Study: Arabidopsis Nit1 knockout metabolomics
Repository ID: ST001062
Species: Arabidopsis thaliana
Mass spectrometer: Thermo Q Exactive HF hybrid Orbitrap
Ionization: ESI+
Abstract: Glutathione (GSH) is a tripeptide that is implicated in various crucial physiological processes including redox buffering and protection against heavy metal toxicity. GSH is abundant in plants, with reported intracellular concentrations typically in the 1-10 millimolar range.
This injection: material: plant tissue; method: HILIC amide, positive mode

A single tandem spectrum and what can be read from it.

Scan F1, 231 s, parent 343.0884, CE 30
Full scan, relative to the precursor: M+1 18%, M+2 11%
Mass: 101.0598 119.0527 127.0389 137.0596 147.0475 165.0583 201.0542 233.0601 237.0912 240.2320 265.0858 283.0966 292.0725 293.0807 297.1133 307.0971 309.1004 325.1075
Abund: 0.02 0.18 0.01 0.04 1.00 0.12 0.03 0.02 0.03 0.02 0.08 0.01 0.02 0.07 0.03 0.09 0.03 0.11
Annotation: Formula candidates: C12H23O7S2+, score 0.20.
